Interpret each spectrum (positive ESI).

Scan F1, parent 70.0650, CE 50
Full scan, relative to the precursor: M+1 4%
pk 70.065 100 C4H8N+ (precursor)
pk 68.049 1
pk 43.054 1 C3H7+
pk 41.038 1 C3H5+
Composition C4H8N+; not identified further. (p = 0.99). RT = 4.5 min

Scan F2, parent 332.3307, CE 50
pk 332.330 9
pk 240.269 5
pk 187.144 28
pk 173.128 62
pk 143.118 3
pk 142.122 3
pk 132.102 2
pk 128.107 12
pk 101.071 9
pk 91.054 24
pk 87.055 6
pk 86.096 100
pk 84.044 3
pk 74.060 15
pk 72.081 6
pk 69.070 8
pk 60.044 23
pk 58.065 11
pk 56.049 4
Likely Benzyl-dimethyl-tetradecylammonium, CCCCCCCCCCCCCC[N+](C)(C)Cc1ccccc1 or a close isomer (C23H42N, [M]+). Much of the strong signal is not assigned to this ion. The spectrum may be mixed. RT = 4.5 min

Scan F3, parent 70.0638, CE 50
pk 70.065 100 C4H8N+ (precursor)
pk 68.049 1
pk 43.054 1 C3H7+
pk 41.038 1 C3H5+
Tentative composition C4H8N+. (p = 0.88). RT = 4.5 min

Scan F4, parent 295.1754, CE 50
pk 136.076 100 C8H10NO+
pk 121.064 3
pk 119.049 18 C8H7O+
pk 91.054 27 C7H7+
pk 86.096 7 C5H12N+
Tentative composition C14H23N4O3+. (p = 0.64) The spectrum may be mixed. RT = 4.6 min

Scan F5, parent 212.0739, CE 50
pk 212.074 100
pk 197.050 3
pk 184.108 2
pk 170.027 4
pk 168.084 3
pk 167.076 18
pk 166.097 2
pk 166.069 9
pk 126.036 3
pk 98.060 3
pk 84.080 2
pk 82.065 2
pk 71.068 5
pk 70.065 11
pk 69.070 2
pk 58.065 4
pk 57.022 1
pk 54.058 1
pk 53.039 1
Precursor loses C3H6 to 170.027, CO2 to 168.084, CH2O2 to 166.069. Tentative formulas, best first: C10H14NO2S+ (score 0.89, explains 69%). Top candidate: [M+H]+ of C10H13NO2S. Under C10H14NO2S+: assigned ions: 170.027 C7H8NO2S+, 168.084 C9H14NS+, 166.069 C9H12NS+, 126.036 C6H8NS+, 98.060 C5H8NO+, 84.080 C5H10N+, 82.065 C5H8N+, 70.065 C4H8N+, 69.070 C5H9+, 58.065 C3H8N+, 53.039 C4H5+. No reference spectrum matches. RT = 4.5 min

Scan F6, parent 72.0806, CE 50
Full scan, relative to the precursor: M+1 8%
pk 72.081 100 C4H10N+ (precursor)
pk 57.057 15
pk 55.054 100 C4H7+
Composition C4H10N+; not identified further. May be an in-source fragment. (p = 1.00). RT = 4.6 min

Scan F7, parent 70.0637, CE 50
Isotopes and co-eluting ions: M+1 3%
pk 70.065 100 C4H8N+ (precursor)
pk 68.049 1
pk 43.054 1 C3H7+
pk 41.038 1 C3H5+
Tentative composition C4H8N+. (p = 0.88). RT = 4.5 min

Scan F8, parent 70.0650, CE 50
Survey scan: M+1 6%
pk 70.065 100 C4H8N+ (precursor)
pk 68.049 1
pk 43.054 1 C3H7+
pk 41.038 1 C3H5+
Composition C4H8N+; not identified further. (p = 0.99). RT = 4.6 min

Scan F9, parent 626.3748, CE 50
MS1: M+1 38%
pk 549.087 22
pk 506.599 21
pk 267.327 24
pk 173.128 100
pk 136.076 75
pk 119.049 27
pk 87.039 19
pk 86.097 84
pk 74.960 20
Low-mass fragments fit 173.128 C8H17N2O2+, 136.076 C8H10NO+, 86.097 C5H12N+. Tentative formulas, best first: C30H52N5O9+ (score 0.16, explains 59%). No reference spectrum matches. RT = 4.5 min

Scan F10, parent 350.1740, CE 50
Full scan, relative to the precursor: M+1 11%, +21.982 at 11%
pk 335.386 4
pk 331.890 4
pk 201.124 5 C9H17N2O3+
pk 173.128 100 C8H17N2O2+
pk 150.059 8 C5H12NO2S+
pk 129.102 7 C6H13N2O+
pk 128.108 21 C7H14NO+
pk 120.081 5 C8H10N+
pk 110.097 10 C7H12N+
pk 101.071 29 C4H9N2O+
pk 91.084 5
pk 86.096 8 C5H12N+
pk 84.081 5 C5H10N+
pk 84.044 12 C4H6NO+
pk 74.060 44 C3H8NO+
pk 73.040 5 C2H5N2O+
pk 72.081 82 C4H10N+
pk 63.095 4
pk 62.009 4
pk 58.065 5 C3H8N+
pk 56.049 21 C3H6N+
pk 55.054 8 C4H7+
Tentatively Thr-Val-Met, CSCCC(NC(=O)C(NC(=O)C(N)C(C)O)C(C)C)C(=O)O or a related isomer (C14H27N3O5S, [M+H]+). Class: Carboxylic acids and derivatives. (p = 0.67). RT = 4.5 min.
Possible structures for C14H27N3O5S [M+H]+ (probability): 67% Thr-Val-Met, CSCCC(NC(=O)C(NC(=O)C(N)C(C)O)C(C)C)C(=O)O; 5% Val-Thr-Met, CSCCC(NC(=O)C(NC(=O)C(N)C(C)C)C(C)O)C(=O)O; 28% none of these

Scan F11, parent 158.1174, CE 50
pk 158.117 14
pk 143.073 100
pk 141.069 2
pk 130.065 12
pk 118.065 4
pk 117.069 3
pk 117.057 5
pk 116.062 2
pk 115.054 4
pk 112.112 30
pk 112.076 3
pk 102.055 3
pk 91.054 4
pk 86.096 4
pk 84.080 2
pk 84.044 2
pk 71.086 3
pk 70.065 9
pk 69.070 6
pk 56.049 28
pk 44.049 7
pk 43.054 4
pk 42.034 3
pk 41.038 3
Ion C8H16NO2+, likely [M+H]+ of C8H15NO2; structure open. The spectrum may be mixed. RT = 4.6 min

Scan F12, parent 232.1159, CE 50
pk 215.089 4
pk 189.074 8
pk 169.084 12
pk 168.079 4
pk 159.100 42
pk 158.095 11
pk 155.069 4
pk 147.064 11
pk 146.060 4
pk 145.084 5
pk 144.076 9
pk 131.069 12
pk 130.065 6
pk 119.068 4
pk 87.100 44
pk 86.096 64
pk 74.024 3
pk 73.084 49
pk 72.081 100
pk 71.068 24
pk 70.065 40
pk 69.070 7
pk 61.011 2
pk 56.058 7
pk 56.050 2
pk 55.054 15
Composition C13H15N2O2+; not identified further. The selected precursor is its M+1 isotope peak. The spectrum may be mixed. RT = 4.5 min

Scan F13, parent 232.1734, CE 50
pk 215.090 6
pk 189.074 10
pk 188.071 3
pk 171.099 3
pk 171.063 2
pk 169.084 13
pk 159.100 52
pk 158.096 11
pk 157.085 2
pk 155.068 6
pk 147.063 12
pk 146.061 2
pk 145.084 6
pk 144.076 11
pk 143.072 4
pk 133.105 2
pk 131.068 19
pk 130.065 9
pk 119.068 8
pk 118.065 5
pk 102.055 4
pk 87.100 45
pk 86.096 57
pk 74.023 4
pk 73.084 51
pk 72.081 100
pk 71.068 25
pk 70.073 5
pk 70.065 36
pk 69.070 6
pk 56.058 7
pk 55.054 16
Composition C11H23N2O3+; not identified further. The selected precursor is its M+1 isotope peak. RT = 4.5 min

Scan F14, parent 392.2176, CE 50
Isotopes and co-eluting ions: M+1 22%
pk 249.159 14 C14H21N2O2+
pk 136.076 100 C8H10NO+
pk 120.080 3
pk 119.049 12 C8H7O+
pk 116.071 45 C5H10NO2+
pk 96.081 3
pk 91.054 8 C7H7+
pk 86.096 51 C5H12N+
pk 72.880 3
pk 70.065 42 C4H8N+
pk 69.070 4
pk 50.024 3
Tentatively Tyr-Ile-Pro, CCC(C)C(NC(=O)C(N)Cc1ccc(O)cc1)C(=O)N1CCCC1C(=O)O or a related isomer (C20H29N3O5, [M+H]+). Class: Carboxylic acids and derivatives. (p = 0.53). RT = 4.6 min.
Possible structures for C20H29N3O5 [M+H]+ (probability): 25% Tyr-Ile-Pro, CCC(C)C(NC(=O)C(N)Cc1ccc(O)cc1)C(=O)N1CCCC1C(=O)O; 5% Tyr-Leu-Pro, CC(C)CC(NC(=O)C(N)Cc1ccc(O)cc1)C(=O)N1CCCC1C(=O)O; 3% Leu-Tyr-Pro, CC(C)CC(N)C(=O)NC(Cc1ccc(O)cc1)C(=O)N1CCCC1C(=O)O; 3% Ile-Tyr-Pro, CCC(C)C(N)C(=O)NC(Cc1ccc(O)cc1)C(=O)N1CCCC1C(=O)O; 64% none of these

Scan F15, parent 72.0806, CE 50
pk 72.081 85 C4H10N+ (precursor)
pk 57.057 13
pk 55.054 100 C4H7+
Composition C4H10N+; not identified further. May be an in-source fragment. (p = 1.00). RT = 4.5 min

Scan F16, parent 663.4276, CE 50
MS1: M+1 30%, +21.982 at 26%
pk 495.264 8 C20H39N4O10+
pk 388.221 6
pk 327.077 7
pk 236.009 6
pk 215.140 8 C10H19N2O3+
pk 201.123 20 C9H17N2O3+
pk 187.143 33 C9H19N2O2+
pk 173.128 99 C8H17N2O2+
pk 132.103 6
pk 128.108 9 C7H14NO+
pk 101.071 11 C4H9N2O+
pk 87.055 7 C3H7N2O+
pk 86.096 100 C5H12N+
pk 81.877 5
pk 74.060 7 C3H8NO+
pk 72.081 8 C4H10N+
pk 70.065 6 C4H8N+
Tentative composition C30H59N6O10+. (p = 0.63). RT = 4.5 min.
Possible structures for C15H29N3O5 [2M+H]+ (probability): 12% Thr-Val-Leu, CC(C)CC(NC(=O)C(NC(=O)C(N)C(C)O)C(C)C)C(=O)O; 88% none of these

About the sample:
Mass spectrometer: Thermo Orbitrap Exploris 240
Run type: pooled QC
Sample metadata: material: Bacterial cells
Dataset: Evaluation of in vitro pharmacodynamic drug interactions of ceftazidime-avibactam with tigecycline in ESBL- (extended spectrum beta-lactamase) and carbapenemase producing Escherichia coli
